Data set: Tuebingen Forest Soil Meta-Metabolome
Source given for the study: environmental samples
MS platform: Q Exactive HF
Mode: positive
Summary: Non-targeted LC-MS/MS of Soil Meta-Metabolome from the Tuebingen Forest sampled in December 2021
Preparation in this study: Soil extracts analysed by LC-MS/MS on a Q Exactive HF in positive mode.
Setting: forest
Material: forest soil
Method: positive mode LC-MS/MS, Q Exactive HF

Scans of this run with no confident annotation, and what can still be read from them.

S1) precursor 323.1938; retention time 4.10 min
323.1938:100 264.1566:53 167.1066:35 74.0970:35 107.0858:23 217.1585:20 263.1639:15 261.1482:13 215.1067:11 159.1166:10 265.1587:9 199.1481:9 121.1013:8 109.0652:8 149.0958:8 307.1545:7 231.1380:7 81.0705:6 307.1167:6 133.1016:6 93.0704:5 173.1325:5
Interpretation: Tentative composition C15H28N2NaO4+. This ion alone may not settle the call. Confidence 0.86.
Peak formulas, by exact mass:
323.1938 C15H28N2NaO4+ (precursor)
264.1566 C13H23NNaO3+ (loss of C2H5NO)
231.1380 C15H19O2+ (loss of H9N2NaO2)
167.1066 C10H15O2+ (loss of C5H13N2NaO2)
109.0652 C7H9O+
107.0858 C8H11+
93.0704 C7H9+
81.0705 C6H9+
74.0970 C4H12N+

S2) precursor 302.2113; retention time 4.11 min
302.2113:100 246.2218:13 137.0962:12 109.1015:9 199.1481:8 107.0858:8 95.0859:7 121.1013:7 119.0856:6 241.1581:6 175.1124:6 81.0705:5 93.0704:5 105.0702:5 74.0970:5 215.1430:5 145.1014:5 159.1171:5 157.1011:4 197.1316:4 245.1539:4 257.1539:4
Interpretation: Tentative composition C19H28NO2+. Confidence 0.75.
Possible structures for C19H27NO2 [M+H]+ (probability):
CC12CC=C(O)CC1=CCC1C2CCC2(C)C(N)C(=O)CC12, p=0.10
CC12C=CC(N)=CC1CCC1C2CCC2(C)C(O)C(=O)CC12, p=0.08
none of these, p=0.82
Peak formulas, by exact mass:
302.2113 C19H28NO2+ (precursor)
257.1539 C17H21O2+ (loss of C2H7N)
246.2218 C17H28N+ (loss of C2O2)
245.1539 C16H21O2+ (loss of C3H7N)
241.1581 C17H21O+ (loss of C2H7NO)
215.1430 C15H19O+ (loss of C4H9NO)
199.1481 C15H19+ (loss of C4H9NO2)
175.1124 C12H15O+ (loss of C7H13NO)
157.1011 C12H13+ (loss of C7H15NO2)
137.0962 C9H13O+ (loss of C10H15NO)
119.0856 C9H11+ (loss of C10H17NO2)
109.1015 C8H13+ (loss of C11H15NO2)
107.0858 C8H11+ (loss of C11H17NO2)
105.0702 C8H9+ (loss of C11H19NO2)
95.0859 C7H11+
93.0704 C7H9+
81.0705 C6H9+
74.0970 C4H12N+

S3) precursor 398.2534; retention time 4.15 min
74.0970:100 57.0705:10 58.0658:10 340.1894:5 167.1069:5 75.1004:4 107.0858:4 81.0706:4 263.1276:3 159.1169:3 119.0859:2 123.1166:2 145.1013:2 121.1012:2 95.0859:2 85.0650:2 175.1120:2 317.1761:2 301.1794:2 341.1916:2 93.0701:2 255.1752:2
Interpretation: Tentative composition C21H36NO6+. Confidence 0.63.
Peak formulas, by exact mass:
167.1069 C10H15O2+
107.0858 C8H11+
57.0705 C4H9+

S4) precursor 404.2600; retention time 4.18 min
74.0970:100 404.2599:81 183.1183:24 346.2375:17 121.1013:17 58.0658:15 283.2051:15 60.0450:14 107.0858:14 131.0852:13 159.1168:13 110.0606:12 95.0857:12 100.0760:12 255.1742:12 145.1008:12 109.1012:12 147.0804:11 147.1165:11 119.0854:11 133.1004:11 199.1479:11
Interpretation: Low-mass fragments fit 147.0804 C10H11O+, 119.0854 C9H11+, 110.0606 C6H8NO+, 109.1012 C8H13+, 107.0858 C8H11+, 100.0760 C5H10NO+, 95.0857 C7H11+, 74.0970 C4H12N+.

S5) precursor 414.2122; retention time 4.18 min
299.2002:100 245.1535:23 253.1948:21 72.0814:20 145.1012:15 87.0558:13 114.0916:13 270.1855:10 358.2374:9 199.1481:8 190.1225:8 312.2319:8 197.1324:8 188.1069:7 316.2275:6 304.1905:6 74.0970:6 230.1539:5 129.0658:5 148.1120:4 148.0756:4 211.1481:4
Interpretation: The ion is C20H32NO8+. This scan alone may not settle the call. Much of the strong signal is not assigned to this ion.

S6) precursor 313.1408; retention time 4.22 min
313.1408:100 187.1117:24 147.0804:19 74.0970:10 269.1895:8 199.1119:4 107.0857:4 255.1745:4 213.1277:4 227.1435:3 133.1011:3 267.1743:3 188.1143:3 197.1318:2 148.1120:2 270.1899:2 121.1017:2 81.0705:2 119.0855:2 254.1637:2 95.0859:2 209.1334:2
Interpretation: Tentative composition C17H22NaO4+. Confidence 0.60.
Peak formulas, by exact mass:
313.1408 C17H22NaO4+ (precursor)
227.1435 C16H19O+ (loss of CH3NaO3)
213.1277 C15H17O+ (loss of C2H5NaO3)
209.1334 C16H17+ (loss of CH5NaO4)
199.1119 C14H15O+ (loss of C3H7NaO3)
197.1318 C15H17+ (loss of C2H5NaO4)
187.1117 C13H15O+ (loss of C4H7NaO3)
147.0804 C10H11O+ (loss of C7H11NaO3)
119.0855 C9H11+ (loss of C8H11NaO4)
107.0857 C8H11+
95.0859 C7H11+
81.0705 C6H9+

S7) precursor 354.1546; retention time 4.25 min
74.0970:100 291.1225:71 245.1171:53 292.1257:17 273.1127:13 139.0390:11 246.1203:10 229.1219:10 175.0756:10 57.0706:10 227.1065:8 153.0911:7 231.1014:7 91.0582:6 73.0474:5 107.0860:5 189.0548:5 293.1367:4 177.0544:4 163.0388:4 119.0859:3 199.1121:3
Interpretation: Tentative composition C17H24NO7+. Confidence 0.84.
Peak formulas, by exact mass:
291.1225 C16H19O5+ (loss of CH5NO2)
273.1127 C16H17O4+ (loss of CH7NO3)
245.1171 C15H17O3+ (loss of C2H7NO4)
231.1014 C14H15O3+ (loss of C3H9NO4)
229.1219 C15H17O2+ (loss of C2H7NO5)
227.1065 C15H15O2+ (loss of C2H9NO5)
189.0548 C11H9O3+ (loss of C6H15NO4)
177.0544 C10H9O3+ (loss of C7H15NO4)
175.0756 C11H11O2+ (loss of C6H13NO5)
163.0388 C9H7O3+ (loss of C8H17NO4)
153.0911 C9H13O2+
139.0390 C7H7O3+
107.0860 C8H11+
74.0970 C4H12N+
57.0706 C4H9+

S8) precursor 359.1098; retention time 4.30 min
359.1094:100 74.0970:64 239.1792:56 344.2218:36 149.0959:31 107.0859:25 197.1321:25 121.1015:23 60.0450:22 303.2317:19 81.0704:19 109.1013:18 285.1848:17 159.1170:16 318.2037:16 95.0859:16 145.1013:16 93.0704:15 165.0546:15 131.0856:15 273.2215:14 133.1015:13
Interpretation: The ion is C17H20NaO7+. This ion alone may not settle the call. Confidence 0.96.
Peak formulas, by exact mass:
359.1094 C17H20NaO7+ (precursor)
197.1321 C15H17+ (loss of C2H3NaO7)
165.0546 C9H9O3+ (loss of C8H11NaO4)
109.1013 C8H13+
107.0859 C8H11+
95.0859 C7H11+
93.0704 C7H9+
81.0704 C6H9+

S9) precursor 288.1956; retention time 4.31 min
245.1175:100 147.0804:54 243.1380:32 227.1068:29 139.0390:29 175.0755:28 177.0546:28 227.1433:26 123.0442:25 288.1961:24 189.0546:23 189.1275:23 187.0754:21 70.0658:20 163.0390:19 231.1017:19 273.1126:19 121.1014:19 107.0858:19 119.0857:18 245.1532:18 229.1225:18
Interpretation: Tentative composition C18H26NO2+. Confidence 0.60.
Peak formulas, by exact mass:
288.1961 C18H26NO2+ (precursor)
245.1532 C16H21O2+ (loss of C2H5N)
243.1380 C16H19O2+ (loss of C2H7N)
229.1225 C15H17O2+ (loss of C3H9N)
227.1433 C16H19O+ (loss of C2H7NO)
189.1275 C13H17O+ (loss of C5H9NO)
187.0754 C12H11O2+ (loss of C6H15N)
175.0755 C11H11O2+ (loss of C7H15N)
147.0804 C10H11O+ (loss of C8H15NO)
123.0442 C7H7O2+ (loss of C11H19N)
119.0857 C9H11+ (loss of C9H15NO2)
107.0858 C8H11+ (loss of C10H15NO2)
70.0658 C4H8N+

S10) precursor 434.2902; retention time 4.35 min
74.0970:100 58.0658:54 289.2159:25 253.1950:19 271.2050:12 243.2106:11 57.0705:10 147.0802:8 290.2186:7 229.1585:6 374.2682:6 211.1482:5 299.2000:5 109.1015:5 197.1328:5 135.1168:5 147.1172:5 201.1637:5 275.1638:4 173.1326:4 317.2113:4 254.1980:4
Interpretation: Likely formula C25H39NO5 ([M+H]+, ion C25H40NO5+). Confidence 0.84.
Peak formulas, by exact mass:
317.2113 C20H29O3+ (loss of C5H11NO2)
289.2159 C19H29O2+ (loss of C6H11NO3)
275.1638 C17H23O3+ (loss of C8H17NO2)
253.1950 C19H25+ (loss of C6H15NO5)
243.2106 C18H27+ (loss of C7H13NO5)
229.1585 C16H21O+
211.1482 C16H19+
201.1637 C15H21+
197.1328 C15H17+
147.0802 C10H11O+
109.1015 C8H13+
74.0970 C4H12N+
58.0658 C3H8N+
57.0705 C4H9+

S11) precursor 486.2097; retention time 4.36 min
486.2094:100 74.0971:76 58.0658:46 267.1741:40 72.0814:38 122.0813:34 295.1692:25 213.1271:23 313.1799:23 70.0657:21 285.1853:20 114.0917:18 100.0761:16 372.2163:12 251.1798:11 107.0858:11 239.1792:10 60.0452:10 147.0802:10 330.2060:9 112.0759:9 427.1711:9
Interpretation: Low-mass fragments fit 147.0802 C10H11O+, 122.0813 C4H12NO3+, 114.0917 C6H12NO+, 112.0759 C6H10NO+, 107.0858 C8H11+, 100.0761 C5H10NO+.

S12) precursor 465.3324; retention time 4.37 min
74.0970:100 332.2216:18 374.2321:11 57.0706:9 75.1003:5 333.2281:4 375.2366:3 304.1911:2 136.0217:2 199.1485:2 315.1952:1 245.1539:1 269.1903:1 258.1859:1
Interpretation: Tentative composition C26H45N2O5+. This ion alone may not settle the call. Confidence 0.73.
Peak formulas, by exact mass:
332.2216 C20H30NO3+ (loss of C6H15NO2)
74.0970 C4H12N+
57.0706 C4H9+

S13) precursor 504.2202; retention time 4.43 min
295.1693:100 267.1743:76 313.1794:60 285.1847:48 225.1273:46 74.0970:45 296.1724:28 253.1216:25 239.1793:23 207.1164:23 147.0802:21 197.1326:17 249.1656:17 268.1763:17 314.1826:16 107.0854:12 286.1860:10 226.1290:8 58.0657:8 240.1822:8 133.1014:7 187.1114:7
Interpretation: Low-mass fragments fit 107.0854 C8H11+, 74.0970 C4H12N+.

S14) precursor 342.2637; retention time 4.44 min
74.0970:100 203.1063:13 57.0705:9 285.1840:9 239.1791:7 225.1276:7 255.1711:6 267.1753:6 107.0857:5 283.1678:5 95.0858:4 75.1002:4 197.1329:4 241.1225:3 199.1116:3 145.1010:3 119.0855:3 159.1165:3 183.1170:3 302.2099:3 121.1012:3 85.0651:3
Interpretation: Tentative composition C19H36NO4+. Confidence 0.65.
Peak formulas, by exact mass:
239.1791 C18H23+ (loss of CH13NO4)
107.0857 C8H11+
95.0858 C7H11+
57.0705 C4H9+

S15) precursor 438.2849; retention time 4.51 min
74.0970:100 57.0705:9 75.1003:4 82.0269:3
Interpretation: Tentative composition C24H40NO6+. Confidence 0.55.
Peak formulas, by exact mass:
74.0970 C4H12N+
57.0705 C4H9+

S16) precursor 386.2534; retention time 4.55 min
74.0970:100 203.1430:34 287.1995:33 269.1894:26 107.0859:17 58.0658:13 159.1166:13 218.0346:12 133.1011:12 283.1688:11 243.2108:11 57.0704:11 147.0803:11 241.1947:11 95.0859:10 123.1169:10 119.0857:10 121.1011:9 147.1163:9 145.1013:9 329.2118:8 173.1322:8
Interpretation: Tentative composition C20H36NO6+. Confidence 0.81.
Peak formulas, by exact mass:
283.1688 C19H23O2+ (loss of CH13NO4)
243.2108 C18H27+ (loss of C2H9NO6)
241.1947 C18H25+ (loss of C2H11NO6)
203.1430 C14H19O+ (loss of C6H17NO5)
147.0803 C10H11O+
119.0857 C9H11+
107.0859 C8H11+
95.0859 C7H11+
57.0704 C4H9+

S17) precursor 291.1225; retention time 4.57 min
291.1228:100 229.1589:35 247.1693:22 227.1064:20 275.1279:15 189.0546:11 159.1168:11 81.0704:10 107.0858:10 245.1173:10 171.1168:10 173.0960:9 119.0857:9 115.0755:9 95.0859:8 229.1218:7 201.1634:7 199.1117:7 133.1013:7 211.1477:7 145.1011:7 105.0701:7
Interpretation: Tentative composition C16H19O5+. Confidence 0.84.
Peak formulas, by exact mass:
291.1228 C16H19O5+ (precursor)
245.1173 C15H17O3+ (loss of CH2O2)
229.1218 C15H17O2+ (loss of CH2O3)
227.1064 C15H15O2+ (loss of CH2O2 + H2O)
199.1117 C14H15O+ (loss of C2H4O4)
189.0546 C11H9O3+ (loss of C5H10O2)
173.0960 C12H13O+ (loss of C4H6O4)
171.1168 C13H15+ (loss of C3H4O5)
119.0857 C9H11+ (loss of C7H8O5)
115.0755 C6H11O2+ (loss of C10H8O3)
107.0858 C8H11+ (loss of C8H8O5)
105.0701 C8H9+ (loss of C8H10O5)
95.0859 C7H11+ (loss of C9H8O5)
81.0704 C6H9+

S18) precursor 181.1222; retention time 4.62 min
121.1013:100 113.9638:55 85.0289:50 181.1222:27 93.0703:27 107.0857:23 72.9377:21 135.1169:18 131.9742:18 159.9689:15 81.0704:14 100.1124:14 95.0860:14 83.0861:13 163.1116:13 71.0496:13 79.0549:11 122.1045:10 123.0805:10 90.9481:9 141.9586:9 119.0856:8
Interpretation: Likely formula C11H16O2 ([M+H]+, ion C11H17O2+). Confidence 0.71.
Peak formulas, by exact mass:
181.1222 C11H17O2+ (precursor)
163.1116 C11H15O+ (loss of H2O)
123.0805 C8H11O+ (loss of C3H6O)
119.0856 C9H11+ (loss of C2H6O2)
107.0857 C8H11+ (loss of C3H6O2)
95.0860 C7H11+ (loss of C4H6O2)
93.0703 C7H9+ (loss of C4H8O2)
85.0289 C4H5O2+ (loss of C7H12)
83.0861 C6H11+ (loss of C5H6O2)
81.0704 C6H9+ (loss of C5H8O2)
79.0549 C6H7+ (loss of C5H10O2)
71.0496 C4H7O+ (loss of C7H10O)

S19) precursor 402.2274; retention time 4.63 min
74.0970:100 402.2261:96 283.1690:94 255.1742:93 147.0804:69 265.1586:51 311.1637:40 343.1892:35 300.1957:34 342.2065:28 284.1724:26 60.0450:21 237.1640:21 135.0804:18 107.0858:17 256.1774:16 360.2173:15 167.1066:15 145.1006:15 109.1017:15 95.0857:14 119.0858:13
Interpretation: Tentative composition C23H32NO5+. Confidence 0.65.
Peak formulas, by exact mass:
402.2261 C23H32NO5+ (precursor)
360.2173 C21H30NO4+ (loss of C2H2O)
342.2065 C21H28NO3+ (loss of C2H4O2)
311.1637 C20H23O3+ (loss of C3H9NO2)
300.1957 C19H26NO2+ (loss of C4H6O3)
283.1690 C19H23O2+ (loss of C4H9NO3)
265.1586 C19H21O+ (loss of C4H11NO4)
255.1742 C18H23O+ (loss of C5H9NO4)
237.1640 C18H21+ (loss of C5H11NO5)
167.1066 C10H15O2+
147.0804 C10H11O+
135.0804 C9H11O+
119.0858 C9H11+
109.1017 C8H13+
107.0858 C8H11+
95.0857 C7H11+
74.0970 C4H12N+
60.0450 C2H6NO+

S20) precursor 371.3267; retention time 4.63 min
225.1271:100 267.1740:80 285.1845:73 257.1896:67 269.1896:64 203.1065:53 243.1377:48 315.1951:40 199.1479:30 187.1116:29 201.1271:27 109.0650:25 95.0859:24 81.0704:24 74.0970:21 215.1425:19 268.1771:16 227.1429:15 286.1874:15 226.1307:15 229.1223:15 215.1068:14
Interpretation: Low-mass fragments fit 109.0650 C7H9O+, 95.0859 C7H11+, 81.0704 C6H9+, 74.0970 C4H12N+.

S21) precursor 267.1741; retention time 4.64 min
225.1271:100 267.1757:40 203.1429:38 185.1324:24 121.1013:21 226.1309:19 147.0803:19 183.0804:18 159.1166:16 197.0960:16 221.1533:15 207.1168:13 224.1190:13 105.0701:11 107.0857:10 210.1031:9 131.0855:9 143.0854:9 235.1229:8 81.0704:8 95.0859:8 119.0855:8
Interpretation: Tentative composition C19H23O+. Confidence 0.87.
Possible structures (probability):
Methyltrienolone, CC1(O)CCC2C3CCC4=CC(=O)CCC4=C3C=CC21C as [M+H-H2O]+, p=0.07
4-benzylidene-2,6-di(propan-2-yl)cyclohexa-2,5-dien-1-one, CC(C)C1=CC(=Cc2ccccc2)C=C(C(C)C)C1=O as [M+H]+, p=0.03
none of these, p=0.90
Peak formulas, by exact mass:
267.1757 C19H23O+ (precursor)
225.1271 C16H17O+ (loss of C3H6)
224.1190 C16H16O+•
207.1168 C16H15+ (loss of C3H8O)
203.1429 C14H19O+ (loss of C5H4)
197.0960 C14H13O+ (loss of C5H10)
185.1324 C14H17+ (loss of C5H6O)
183.0804 C13H11O+ (loss of C6H12)
147.0803 C10H11O+ (loss of C9H12)
143.0854 C11H11+ (loss of C8H12O)
119.0855 C9H11+ (loss of C10H12O)
107.0857 C8H11+ (loss of C11H12O)
105.0701 C8H9+ (loss of C11H14O)
95.0859 C7H11+ (loss of C12H12O)
81.0704 C6H9+ (loss of C13H14O)

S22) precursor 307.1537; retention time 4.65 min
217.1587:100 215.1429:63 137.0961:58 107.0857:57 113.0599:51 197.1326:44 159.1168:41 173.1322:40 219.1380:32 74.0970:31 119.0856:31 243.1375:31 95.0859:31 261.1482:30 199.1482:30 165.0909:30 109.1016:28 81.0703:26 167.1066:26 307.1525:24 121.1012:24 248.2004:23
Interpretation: Likely formula C17H22O5 ([M+H]+, ion C17H23O5+). Confidence 0.72.
Possible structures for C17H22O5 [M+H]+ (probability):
Tenulin, CC1CC2OC(=O)C3(C)C2C(OC3(C)O)C2(C)C(=O)C=CC12, p=0.34
CC1CCC23C4C(=O)OC2(C1)OC1OC(=O)C4C1(C)C3(C)C, p=0.08
none of these, p=0.58
Peak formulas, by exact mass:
307.1525 C17H23O5+ (precursor)
261.1482 C16H21O3+ (loss of CH2O2)
243.1375 C16H19O2+ (loss of CH2O2 + H2O)
219.1380 C14H19O2+ (loss of C3H4O3)
217.1587 C15H21O+ (loss of C2H2O4)
215.1429 C15H19O+ (loss of C2H4O4)
199.1482 C15H19+ (loss of C2H4O5)
197.1326 C15H17+ (loss of C2H6O5)
167.1066 C10H15O2+ (loss of C7H8O3)
165.0909 C10H13O2+ (loss of C7H10O3)
137.0961 C9H13O+ (loss of C8H10O4)
119.0856 C9H11+ (loss of C8H12O5)
113.0599 C6H9O2+ (loss of C11H14O3)
109.1016 C8H13+ (loss of C9H10O5)
107.0857 C8H11+
95.0859 C7H11+
81.0703 C6H9+
